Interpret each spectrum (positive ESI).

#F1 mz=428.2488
# Tall (above 50% of base peak)
117.054 [C5H9O3+]
# Medium (10-50%)
161.080 [C7H13O4+]
# Short (below 10%)
59.049; 118.058; 287.139; 428.243 [C18H38NO10+ precursor]
ID: [M+NH4]+ of C18H34O10; best candidate, uncertain: CCOC(=O)CCOCCOCCOCCOCCOCCOCC(=O)OC. It comes off at 4.5 min.
Structure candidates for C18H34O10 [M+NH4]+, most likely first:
- CCOC(=O)CCOCCOCCOCCOCCOCCOCC(=O)OC 0.51
- something else 0.49

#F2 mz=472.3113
# Tall (above 50% of base peak)
89.059 [C4H9O2+]; 101.059 [C5H9O2+]; 133.085 [C6H13O3+]
# Medium (10-50%)
57.021; 86.869; 87.043 [C4H7O2+]; 95.920; 113.945; 117.054 [C5H9O3+]; 128.890; 177.111 [C8H17O4+]; 231.107; 265.208; 315.882; 378.794; 420.710; 424.000
# Short (below 10%)
219.997; 272.937
ID: Likely formula C21H42O10 ([M+NH4]+, ion C21H46NO10+). It comes off at 4.7 min.
Structure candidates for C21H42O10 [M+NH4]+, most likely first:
- CC(C)(C)OC(=O)CCOCCOCCOCCOCCOCCOCCOCCO 0.06
- COC(=O)CCOCCOCCOCCOCCOCCOCCOCCOC(C)C 0.06
- C=CCOCCOCCOCCOCCOCCOCCOCCOCCOCCO 0.05
- something else 0.83

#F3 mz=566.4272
# Tall (above 50% of base peak)
566.425 [C30H56N5O5+ precursor]
# Medium (10-50%)
209.164 [C12H21N2O+]; 322.248 [C18H32N3O2+]; 435.332 [C24H43N4O3+]; 548.415 [C30H54N5O4+ (H2O lost)]
# Short (below 10%)
228.159 [C12H22NO3+]; 341.241 [C16H31N5O3+•]; 453.343 [C24H45N4O4+]
ID: [M+H]+ of C30H55N5O5; best candidate, uncertain: O=C1CCCCCNC(=O)CCCCCNC(=O)CCCCCNC(=O)CCCCCNC(=O)CCCCCN1. Class: Lactams. It comes off at 4.4 min.
Structure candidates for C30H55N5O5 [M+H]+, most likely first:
- O=C1CCCCCNC(=O)CCCCCNC(=O)CCCCCNC(=O)CCCCCNC(=O)CCCCCN1 0.65
- something else 0.35

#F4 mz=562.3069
# Tall (above 50% of base peak)
103.038 [C4H7O3+]; 117.054 [C5H9O3+]
# Medium (10-50%)
161.080 [C7H13O4+]
# Short (below 10%)
59.049 [C3H7O+]; 87.044 [C4H7O2+]; 89.059 [C4H9O2+]; 103.075 [C5H11O2+]; 104.042; 118.057; 131.070; 133.085 [C6H13O3+]; 147.065 [C6H11O4+]; 147.101; 163.096
ID: [M+NH4]+ of C23H44O14; best candidate, uncertain: COC(=O)COCCOCCOCCOCCOCCOCCOCCOCCOCCOCC(=O)O. Class: Carboxylic acids and derivatives. It comes off at 4.5 min.
Structure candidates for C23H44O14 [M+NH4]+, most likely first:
- COC(=O)COCCOCCOCCOCCOCCOCCOCCOCCOCCOCC(=O)O 0.63
- something else 0.37

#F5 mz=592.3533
# Tall (above 50% of base peak)
117.054 [C5H9O3+]
# Medium (10-50%)
89.059 [C4H9O2+]; 133.085 [C6H13O3+]; 161.080 [C7H13O4+]
# Short (below 10%)
59.049 [C3H7O+]; 87.044 [C4H7O2+]; 107.070; 118.057; 131.070; 177.111 [C8H17O4+]
ID: Likely COC(=O)COCCOCCOCCOCCOCCOCCOCCOCCOCCOCCOCCO (C25H50O14, [M+NH4]+). It comes off at 4.6 min.
Structure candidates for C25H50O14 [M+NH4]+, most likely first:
- COC(=O)COCCOCCOCCOCCOCCOCCOCCOCCOCCOCCOCCO 0.74
- something else 0.26

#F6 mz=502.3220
# Tall (above 50% of base peak)
117.054 [C5H9O3+]
# Medium (10-50%)
84.080 [C5H10N+]; 87.043 [C4H7O2+]; 89.059 [C4H9O2+]; 99.043 [C5H7O2+]; 101.058 [C5H9O2+]; 103.038 [C4H7O3+]; 115.074 [C6H11O2+]; 124.075 [C7H10NO+]; 127.074 [C7H11O2+]; 130.085 [C6H12NO2+]; 131.069 [C6H11O3+]; 133.085 [C6H13O3+]; 161.080 [C7H13O4+]; 177.111 [C8H17O4+]; 180.064 [C9H10NO3+]; 182.080 [C9H12NO3+]; 196.095 [C10H14NO3+]; 359.159; 442.153; 456.158; 470.150; 470.192; 484.200
# Short (below 10%)
125.059 [C7H9O2+]; 135.080 [C9H11O+]; 153.053 [C8H9O3+]; 156.101 [C8H14NO2+]; 163.074 [C10H11O2+]; 166.085 [C9H12NO2+]; 175.075 [C11H11O2+]; 220.096 [C12H14NO3+]; 283.175 [C12H27O7+]; 358.088; 452.040; 452.178
ID: Ion formula probably C22H48NO11+. It comes off at 4.5 min.

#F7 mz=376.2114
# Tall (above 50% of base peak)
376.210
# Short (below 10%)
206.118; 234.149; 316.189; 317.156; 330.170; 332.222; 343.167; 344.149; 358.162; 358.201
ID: Ion formula probably C21H30NO5+. It comes off at 4.4 min.

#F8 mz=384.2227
# Tall (above 50% of base peak)
117.054 [C5H9O3+]
# Medium (10-50%)
161.080 [C7H13O4+]; 384.221 [C16H34NO9+ precursor]
# Short (below 10%)
118.057; 299.145; 311.145; 353.156
ID: [M+NH4]+ of C16H30O9; best candidate, uncertain: CCOC(=O)CCOCCOCCOCCOCCOCC(=O)OC. Class: Carboxylic acids and derivatives. It comes off at 4.3 min.
Structure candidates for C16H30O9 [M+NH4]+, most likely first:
- CCOC(=O)CCOCCOCCOCCOCCOCC(=O)OC 0.65
- something else 0.35

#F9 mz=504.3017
# Tall (above 50% of base peak)
117.054 [C5H9O3+]
# Medium (10-50%)
89.059 [C4H9O2+]; 133.086 [C6H13O3+]; 161.080 [C7H13O4+]
# Short (below 10%)
59.049; 87.044 [C4H7O2+]; 107.070; 131.070; 177.112 [C8H17O4+]
ID: Likely COC(=O)COCCOCCOCCOCCOCCOCCOCCOCCOCCO (C21H42O12, [M+NH4]+). Class: Carboxylic acids and derivatives. It comes off at 4.3 min.
Structure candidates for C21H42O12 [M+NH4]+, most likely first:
- COC(=O)COCCOCCOCCOCCOCCOCCOCCOCCOCCO 0.79
- something else 0.21

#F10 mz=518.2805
# Tall (above 50% of base peak)
117.054 [C5H9O3+]
# Medium (10-50%)
103.038 [C4H7O3+]; 161.080 [C7H13O4+]
# Short (below 10%)
59.049 [C3H7O+]; 87.044 [C4H7O2+]; 89.059 [C4H9O2+]; 103.075 [C5H11O2+]; 131.070; 133.086 [C6H13O3+]; 147.065 [C6H11O4+]; 147.101; 163.096
ID: [M+NH4]+ of C21H40O13; best candidate, uncertain: COC(=O)COCCOCCOCCOCCOCCOCCOCCOCCOCC(=O)O. Class: Carboxylic acids and derivatives. It comes off at 4.4 min.
Structure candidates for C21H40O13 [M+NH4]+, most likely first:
- COC(=O)COCCOCCOCCOCCOCCOCCOCCOCCOCC(=O)O 0.67
- something else 0.33

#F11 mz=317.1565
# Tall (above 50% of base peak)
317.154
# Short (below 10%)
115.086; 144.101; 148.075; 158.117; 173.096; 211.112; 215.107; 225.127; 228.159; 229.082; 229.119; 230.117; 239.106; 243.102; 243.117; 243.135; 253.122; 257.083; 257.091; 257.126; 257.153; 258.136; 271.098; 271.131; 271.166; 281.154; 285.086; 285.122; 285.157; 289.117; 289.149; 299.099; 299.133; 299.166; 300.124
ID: Ion formula probably C13H26NaO7+. A better scan would help confirm this. It comes off at 4.6 min.

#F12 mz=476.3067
# Tall (above 50% of base peak)
87.043 [C4H7O2+]
# Medium (10-50%)
89.059 [C4H9O2+]; 113.059 [C6H9O2+]; 131.070 [C6H11O3+]; 133.085 [C6H13O3+]
# Short (below 10%)
69.917; 73.028; 73.064; 77.012; 82.047; 88.979; 95.049; 95.854; 106.860; 121.050; 126.157; 135.953; 144.987; 157.085 [C8H13O3+]; 175.096 [C8H15O4+]; 177.110; 219.121; 225.826; 240.228; 247.294; 337.341; 364.867; 386.193; 412.251; 444.124; 458.219
ID: Likely decaethylene glycol, OCCOCCOCCOCCOCCOCCOCCOCCOCCOCCO (C20H42O11, [M+NH4]+). Class: Organooxygen compounds. It comes off at 4.3 min.
Structure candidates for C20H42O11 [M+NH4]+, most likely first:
- decaethylene glycol, OCCOCCOCCOCCOCCOCCOCCOCCOCCOCCO 0.71
- COC(COCCOCCOCCOCCOCCOCCOCCOCCO)OC 0.03
- something else 0.26

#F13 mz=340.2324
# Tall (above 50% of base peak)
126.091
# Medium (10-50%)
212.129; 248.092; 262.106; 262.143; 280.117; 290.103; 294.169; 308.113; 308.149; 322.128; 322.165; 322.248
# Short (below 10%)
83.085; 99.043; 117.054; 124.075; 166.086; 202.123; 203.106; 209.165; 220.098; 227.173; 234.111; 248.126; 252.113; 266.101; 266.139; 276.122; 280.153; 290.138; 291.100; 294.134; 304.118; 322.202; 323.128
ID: By mass alone: 126.091 C7H12NO+, 117.054 C5H9O3+, 99.043 C5H7O2+, 83.085 C6H11+. No formula scored well. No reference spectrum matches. It comes off at 4.6 min.

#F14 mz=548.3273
# Tall (above 50% of base peak)
117.054 [C5H9O3+]
# Medium (10-50%)
89.059 [C4H9O2+]; 133.085 [C6H13O3+]; 161.080 [C7H13O4+]
# Short (below 10%)
59.049 [C3H7O+]; 87.043 [C4H7O2+]; 107.070; 118.057; 131.070; 134.089; 177.111 [C8H17O4+]
ID: Likely COC(=O)COCCOCCOCCOCCOCCOCCOCCOCCOCCOCCO (C23H46O13, [M+NH4]+). It comes off at 4.5 min.
Structure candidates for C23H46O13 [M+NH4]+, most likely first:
- COC(=O)COCCOCCOCCOCCOCCOCCOCCOCCOCCOCCO 0.73
- O=C(O)CCOCCOCCOCCOCCOCCOCCOCCOCCOCCOCCO 0.04
- something else 0.23

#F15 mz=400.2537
# Tall (above 50% of base peak)
117.054 [C5H9O3+]; 400.251 [C17H38NO9+ precursor]
# Medium (10-50%)
161.080 [C7H13O4+]
# Short (below 10%)
89.059 [C4H9O2+]; 101.059 [C5H9O2+]; 133.086 [C6H13O3+]; 368.120; 368.181
ID: Likely formula C17H34O9 ([M+NH4]+, ion C17H38NO9+). A better scan would help confirm this. It comes off at 4.5 min.

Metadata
Source given for the study: environmental samples
Instrument: LTQ Orbitrap Elite
Preparation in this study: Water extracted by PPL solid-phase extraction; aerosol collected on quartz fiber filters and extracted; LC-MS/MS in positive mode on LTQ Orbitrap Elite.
Extract: PPL solid-phase extraction
Site: Imperial Beach
Method: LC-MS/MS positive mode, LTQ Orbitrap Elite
Material: seawater or river water
Latitude and longitude as deposited: 32.58 N, 117.14 W
Setting: pier ocean water
Study: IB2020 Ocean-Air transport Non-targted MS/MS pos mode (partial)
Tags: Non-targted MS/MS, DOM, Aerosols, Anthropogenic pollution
